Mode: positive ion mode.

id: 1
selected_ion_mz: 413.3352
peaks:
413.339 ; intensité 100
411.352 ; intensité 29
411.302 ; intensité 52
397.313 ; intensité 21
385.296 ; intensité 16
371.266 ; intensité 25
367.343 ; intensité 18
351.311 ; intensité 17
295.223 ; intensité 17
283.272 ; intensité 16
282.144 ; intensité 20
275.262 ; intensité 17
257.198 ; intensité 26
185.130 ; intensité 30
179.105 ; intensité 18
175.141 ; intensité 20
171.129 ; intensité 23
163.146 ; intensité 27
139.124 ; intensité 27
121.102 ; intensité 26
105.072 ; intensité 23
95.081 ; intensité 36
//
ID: Best ion formula, uncertain: C28H45O2+. A better scan would help confirm this. Some main peaks are unassigned, so the spectrum may be mixed. Elutes at 480 s.

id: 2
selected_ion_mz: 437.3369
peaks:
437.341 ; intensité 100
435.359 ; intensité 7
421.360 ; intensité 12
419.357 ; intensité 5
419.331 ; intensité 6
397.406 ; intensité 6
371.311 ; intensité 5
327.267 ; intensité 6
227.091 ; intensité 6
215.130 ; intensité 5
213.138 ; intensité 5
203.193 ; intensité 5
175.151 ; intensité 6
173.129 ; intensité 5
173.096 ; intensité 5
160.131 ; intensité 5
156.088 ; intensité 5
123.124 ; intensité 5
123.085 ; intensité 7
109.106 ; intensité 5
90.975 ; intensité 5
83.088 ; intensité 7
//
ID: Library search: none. No confident formula. Neutral losses: H2O to 419.331. Elutes at 486 s.

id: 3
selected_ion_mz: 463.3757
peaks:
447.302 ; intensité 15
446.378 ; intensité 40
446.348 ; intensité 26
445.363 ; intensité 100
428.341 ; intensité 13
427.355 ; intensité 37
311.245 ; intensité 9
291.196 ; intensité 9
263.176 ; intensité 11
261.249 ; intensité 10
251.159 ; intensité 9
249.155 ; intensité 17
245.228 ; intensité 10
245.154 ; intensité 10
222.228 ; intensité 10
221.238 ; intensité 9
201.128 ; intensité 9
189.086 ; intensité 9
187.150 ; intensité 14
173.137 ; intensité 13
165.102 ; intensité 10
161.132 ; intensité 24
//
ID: Best ion formula, uncertain: C29H51O4+. Elutes at 470 s.

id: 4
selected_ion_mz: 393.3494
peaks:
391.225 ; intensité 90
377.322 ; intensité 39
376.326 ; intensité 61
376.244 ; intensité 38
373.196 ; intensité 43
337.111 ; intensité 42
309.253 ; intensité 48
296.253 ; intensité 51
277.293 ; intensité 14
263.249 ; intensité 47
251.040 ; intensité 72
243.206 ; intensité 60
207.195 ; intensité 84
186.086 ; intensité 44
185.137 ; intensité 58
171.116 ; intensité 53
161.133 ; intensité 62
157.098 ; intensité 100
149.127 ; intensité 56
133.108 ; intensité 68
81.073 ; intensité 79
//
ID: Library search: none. No confident formula. Neutral losses: NH3 to 376.326. By mass alone: 149.127 C6H17N2O2+. Elutes at 497 s.

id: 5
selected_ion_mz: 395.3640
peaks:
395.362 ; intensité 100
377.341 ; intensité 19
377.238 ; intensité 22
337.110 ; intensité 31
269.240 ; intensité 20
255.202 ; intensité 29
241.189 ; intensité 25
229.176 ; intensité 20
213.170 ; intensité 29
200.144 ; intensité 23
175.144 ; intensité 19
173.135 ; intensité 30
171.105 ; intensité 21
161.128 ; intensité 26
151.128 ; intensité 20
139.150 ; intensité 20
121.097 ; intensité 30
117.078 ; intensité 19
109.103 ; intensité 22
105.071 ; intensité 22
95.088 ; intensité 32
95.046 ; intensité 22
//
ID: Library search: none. No confident formula. By mass alone: 139.150 C10H19+, 109.103 C8H13+. Elutes at 472 s.

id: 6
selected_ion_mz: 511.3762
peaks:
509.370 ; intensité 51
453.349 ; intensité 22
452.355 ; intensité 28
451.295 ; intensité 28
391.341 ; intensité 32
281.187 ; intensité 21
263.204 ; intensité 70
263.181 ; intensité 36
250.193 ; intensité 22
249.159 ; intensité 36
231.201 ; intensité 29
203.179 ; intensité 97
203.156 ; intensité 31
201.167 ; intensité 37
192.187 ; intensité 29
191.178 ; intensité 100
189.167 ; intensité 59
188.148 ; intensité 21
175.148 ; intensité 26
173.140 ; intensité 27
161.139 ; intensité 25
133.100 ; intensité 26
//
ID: Ion formula C33H51O4+; adduct and structure open. A better scan would help confirm this. Some main peaks are unassigned, so the spectrum may be mixed. Elutes at 482 s.

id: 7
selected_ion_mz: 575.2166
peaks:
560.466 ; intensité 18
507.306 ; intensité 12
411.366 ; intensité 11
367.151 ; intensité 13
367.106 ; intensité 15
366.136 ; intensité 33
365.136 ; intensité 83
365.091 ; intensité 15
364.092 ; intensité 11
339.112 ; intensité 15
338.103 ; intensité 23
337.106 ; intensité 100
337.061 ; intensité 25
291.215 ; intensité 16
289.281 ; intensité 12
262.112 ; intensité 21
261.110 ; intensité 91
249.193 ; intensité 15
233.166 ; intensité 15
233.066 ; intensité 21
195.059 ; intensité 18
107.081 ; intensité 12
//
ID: Best ion formula, uncertain: C31H36NaO9+. A better scan would help confirm this. Confidence 0.68. Elutes at 467 s.
Peak formulas, by exact mass: 367.106 = C17H19O9+ | 365.091 = C17H17O9+ | 233.066 = C9H13O7+

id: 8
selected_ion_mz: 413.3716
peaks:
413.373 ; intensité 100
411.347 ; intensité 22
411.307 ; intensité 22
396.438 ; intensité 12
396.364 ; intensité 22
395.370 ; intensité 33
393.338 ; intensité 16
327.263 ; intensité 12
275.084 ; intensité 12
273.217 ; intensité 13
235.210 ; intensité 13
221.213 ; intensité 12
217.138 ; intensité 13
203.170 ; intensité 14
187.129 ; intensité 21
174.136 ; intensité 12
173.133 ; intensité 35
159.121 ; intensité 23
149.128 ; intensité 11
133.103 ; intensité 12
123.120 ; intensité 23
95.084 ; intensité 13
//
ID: Best ion formula, uncertain: C29H49O+. A better scan would help confirm this. Some main peaks are unassigned, so the spectrum may be mixed. Elutes at 475 s.

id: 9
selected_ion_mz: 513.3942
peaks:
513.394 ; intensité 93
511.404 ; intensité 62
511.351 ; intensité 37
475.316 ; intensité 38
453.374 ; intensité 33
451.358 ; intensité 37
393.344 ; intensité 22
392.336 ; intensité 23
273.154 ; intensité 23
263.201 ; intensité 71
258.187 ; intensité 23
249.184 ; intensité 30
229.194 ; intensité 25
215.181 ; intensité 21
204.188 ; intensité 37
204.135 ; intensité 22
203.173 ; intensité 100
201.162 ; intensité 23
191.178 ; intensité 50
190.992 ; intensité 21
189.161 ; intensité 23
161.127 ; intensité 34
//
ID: Best ion formula, uncertain: C33H53O4+. Elutes at 483 s.

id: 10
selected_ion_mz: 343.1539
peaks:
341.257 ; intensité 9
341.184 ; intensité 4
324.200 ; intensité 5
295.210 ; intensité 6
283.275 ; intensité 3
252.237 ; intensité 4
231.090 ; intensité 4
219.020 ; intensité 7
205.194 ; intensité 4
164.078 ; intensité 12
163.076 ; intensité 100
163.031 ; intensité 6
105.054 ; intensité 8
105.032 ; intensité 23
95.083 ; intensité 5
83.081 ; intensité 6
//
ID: Likely Di(propylene glycol) dibenzoate, CC(COCC(C)OC(=O)c1ccccc1)OC(=O)c1ccccc1 (C20H22O5, [M+H]+). A better scan would help confirm this. Confidence 0.76. Elutes at 479 s.
Possible structures for C20H22O5 [M+H]+ (probability): Di(propylene glycol) dibenzoate, CC(COCC(C)OC(=O)c1ccccc1)OC(=O)c1ccccc1 76% | 2-(2-benzoyloxypropoxy)propyl benzoate, CC(COC(=O)c1ccccc1)OCC(C)OC(=O)c1ccccc1 5% | 3-(3-benzoyloxypropoxy)propyl benzoate, O=C(OCCCOCCCOC(=O)c1ccccc1)c1ccccc1 3% | other 16%
Peak formulas, by exact mass: 163.076 = C10H11O2+ (piece *CC(C)OC(=O)c1ccccc1) | 105.054 = C4H9O3+

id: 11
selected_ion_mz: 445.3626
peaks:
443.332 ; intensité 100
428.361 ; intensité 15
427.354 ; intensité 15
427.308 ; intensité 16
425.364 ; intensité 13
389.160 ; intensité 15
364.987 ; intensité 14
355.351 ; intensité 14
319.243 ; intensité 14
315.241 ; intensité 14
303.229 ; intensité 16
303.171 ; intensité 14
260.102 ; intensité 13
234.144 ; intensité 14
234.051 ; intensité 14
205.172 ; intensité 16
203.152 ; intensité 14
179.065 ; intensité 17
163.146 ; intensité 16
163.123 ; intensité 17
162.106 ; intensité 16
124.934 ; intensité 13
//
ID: Best ion formula, uncertain: C29H49O3+. A better scan would help confirm this. Some main peaks are unassigned, so the spectrum may be mixed. Elutes at 471 s.

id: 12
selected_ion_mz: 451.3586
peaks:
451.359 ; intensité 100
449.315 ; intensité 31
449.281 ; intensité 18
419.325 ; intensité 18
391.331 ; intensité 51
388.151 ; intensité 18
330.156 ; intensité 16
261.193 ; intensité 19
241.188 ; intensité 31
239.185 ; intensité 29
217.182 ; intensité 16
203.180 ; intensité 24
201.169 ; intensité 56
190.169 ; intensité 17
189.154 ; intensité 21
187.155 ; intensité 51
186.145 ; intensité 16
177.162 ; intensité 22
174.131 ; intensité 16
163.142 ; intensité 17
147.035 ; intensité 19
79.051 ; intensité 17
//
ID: Best ion formula, uncertain: C31H47O2+. A better scan would help confirm this. Some main peaks are unassigned, so the spectrum may be mixed. Elutes at 482 s.

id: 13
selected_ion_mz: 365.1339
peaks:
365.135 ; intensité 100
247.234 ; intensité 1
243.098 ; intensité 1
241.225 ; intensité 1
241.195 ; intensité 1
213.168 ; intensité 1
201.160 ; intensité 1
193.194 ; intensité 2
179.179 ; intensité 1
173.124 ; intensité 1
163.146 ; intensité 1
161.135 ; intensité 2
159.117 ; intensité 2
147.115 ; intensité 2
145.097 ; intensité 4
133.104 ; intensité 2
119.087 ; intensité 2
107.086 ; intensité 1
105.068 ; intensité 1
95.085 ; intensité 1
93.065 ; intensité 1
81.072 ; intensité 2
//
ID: Ion formula C20H22NaO5+; adduct and structure open. Another ion of the same compound would help confirm this. Elutes at 476 s.

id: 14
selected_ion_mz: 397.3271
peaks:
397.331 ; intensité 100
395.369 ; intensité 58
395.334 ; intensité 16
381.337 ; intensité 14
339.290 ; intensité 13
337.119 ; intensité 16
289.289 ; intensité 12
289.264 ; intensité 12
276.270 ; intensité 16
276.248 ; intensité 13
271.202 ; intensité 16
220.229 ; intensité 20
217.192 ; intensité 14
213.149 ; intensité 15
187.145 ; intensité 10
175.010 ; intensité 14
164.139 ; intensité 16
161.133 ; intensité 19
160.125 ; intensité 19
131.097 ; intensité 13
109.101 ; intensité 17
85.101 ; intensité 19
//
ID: Best ion formula, uncertain: C24H45O4+. A better scan would help confirm this. Elutes at 482 s.

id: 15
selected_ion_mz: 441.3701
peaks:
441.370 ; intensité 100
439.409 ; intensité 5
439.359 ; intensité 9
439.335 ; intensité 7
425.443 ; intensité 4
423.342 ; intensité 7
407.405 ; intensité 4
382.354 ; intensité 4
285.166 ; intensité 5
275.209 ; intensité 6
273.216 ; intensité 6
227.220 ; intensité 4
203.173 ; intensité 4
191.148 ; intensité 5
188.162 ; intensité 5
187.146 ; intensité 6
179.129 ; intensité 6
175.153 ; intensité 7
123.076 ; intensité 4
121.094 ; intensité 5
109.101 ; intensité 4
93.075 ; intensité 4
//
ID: Best ion formula, uncertain: C30H49O2+. A better scan would help confirm this. Elutes at 490 s.

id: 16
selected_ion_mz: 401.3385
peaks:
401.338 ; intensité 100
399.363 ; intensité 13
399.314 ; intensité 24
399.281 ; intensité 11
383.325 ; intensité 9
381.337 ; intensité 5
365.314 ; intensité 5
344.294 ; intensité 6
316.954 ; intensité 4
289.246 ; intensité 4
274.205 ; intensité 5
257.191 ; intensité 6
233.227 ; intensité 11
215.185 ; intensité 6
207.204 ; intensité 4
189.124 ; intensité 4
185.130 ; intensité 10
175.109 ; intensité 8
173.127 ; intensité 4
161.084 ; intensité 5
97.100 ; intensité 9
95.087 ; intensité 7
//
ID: Best ion formula, uncertain: C27H45O2+. A better scan would help confirm this. Elutes at 489 s.

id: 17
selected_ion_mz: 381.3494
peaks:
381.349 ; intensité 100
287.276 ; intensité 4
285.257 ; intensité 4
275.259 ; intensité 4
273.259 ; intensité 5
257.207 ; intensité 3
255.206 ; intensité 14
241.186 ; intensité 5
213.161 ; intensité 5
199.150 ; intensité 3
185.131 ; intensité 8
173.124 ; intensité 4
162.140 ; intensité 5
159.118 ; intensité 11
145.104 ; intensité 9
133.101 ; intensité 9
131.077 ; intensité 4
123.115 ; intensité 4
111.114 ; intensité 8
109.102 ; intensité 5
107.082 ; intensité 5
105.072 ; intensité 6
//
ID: Best ion formula, uncertain: C28H45+. A better scan would help confirm this. Elutes at 489 s.

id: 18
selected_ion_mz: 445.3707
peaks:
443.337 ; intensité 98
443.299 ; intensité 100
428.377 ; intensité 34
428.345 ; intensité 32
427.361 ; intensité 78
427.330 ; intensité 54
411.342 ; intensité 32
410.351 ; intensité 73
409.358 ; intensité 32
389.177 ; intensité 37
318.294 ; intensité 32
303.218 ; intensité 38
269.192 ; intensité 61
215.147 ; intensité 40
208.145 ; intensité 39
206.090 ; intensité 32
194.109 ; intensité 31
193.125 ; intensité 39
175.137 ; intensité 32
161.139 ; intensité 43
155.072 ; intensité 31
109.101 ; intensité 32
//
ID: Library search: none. No confident formula. Neutral losses: NH3 to 428.345, H2O to 427.361. By mass alone: 161.139 C6H17N4O+. Elutes at 469 s.

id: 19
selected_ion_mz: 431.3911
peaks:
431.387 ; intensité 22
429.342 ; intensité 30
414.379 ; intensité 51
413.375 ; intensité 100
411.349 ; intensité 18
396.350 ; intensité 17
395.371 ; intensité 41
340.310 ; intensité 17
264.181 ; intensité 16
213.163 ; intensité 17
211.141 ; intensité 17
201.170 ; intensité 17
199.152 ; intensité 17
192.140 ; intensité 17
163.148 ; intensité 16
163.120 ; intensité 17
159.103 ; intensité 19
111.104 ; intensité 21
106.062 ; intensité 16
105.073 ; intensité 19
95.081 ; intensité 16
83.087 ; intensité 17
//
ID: Best ion formula, uncertain: C29H51O2+. A better scan would help confirm this. Some main peaks are unassigned, so the spectrum may be mixed. Elutes at 473 s.

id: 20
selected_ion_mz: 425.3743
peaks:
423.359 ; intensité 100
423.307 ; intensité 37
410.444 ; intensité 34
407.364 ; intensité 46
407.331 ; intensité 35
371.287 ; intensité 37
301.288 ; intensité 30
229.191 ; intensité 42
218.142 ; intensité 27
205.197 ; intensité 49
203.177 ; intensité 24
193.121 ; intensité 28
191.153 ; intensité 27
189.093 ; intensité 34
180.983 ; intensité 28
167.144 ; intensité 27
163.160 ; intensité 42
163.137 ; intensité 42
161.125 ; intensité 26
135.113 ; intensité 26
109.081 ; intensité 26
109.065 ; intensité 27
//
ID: Best ion formula, uncertain: C30H49O+. A better scan would help confirm this. Some main peaks are unassigned, so the spectrum may be mixed. Elutes at 479 s.

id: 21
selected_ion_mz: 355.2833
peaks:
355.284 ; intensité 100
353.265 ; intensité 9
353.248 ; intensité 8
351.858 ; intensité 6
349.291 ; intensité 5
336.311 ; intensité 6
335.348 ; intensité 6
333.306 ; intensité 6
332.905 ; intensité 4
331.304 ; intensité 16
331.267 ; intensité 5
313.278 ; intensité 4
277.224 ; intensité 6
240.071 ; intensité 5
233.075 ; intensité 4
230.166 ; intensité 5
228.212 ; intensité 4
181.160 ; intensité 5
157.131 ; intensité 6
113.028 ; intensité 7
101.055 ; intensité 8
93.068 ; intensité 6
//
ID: Best ion formula, uncertain: C21H39O4+. A better scan would help confirm this. Elutes at 469 s.

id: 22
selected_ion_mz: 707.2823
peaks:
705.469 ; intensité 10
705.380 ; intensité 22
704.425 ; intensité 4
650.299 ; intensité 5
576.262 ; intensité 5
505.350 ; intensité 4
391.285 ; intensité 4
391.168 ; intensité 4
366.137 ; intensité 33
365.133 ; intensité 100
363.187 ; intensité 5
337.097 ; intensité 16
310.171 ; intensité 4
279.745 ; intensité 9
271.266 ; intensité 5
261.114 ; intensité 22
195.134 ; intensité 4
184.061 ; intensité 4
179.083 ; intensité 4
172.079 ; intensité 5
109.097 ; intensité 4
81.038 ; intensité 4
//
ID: Best ion formula, uncertain: C40H44NaO10+. Another ion of the same compound would help confirm this. Confidence 0.55. Elutes at 467 s.
Peak formulas, by exact mass: 261.114 = C15H17O4+

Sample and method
Species: Homo sapiens
Instrument: maXis
Study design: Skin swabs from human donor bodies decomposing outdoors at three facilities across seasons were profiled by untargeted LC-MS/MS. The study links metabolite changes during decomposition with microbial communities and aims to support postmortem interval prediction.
Sample: clinical group: deceased; treatment: decomposition of donor body outdoors; extract: 80% methanol; method: reverse phase C18, positive ESI, maXis II; material: skin swab
Dataset: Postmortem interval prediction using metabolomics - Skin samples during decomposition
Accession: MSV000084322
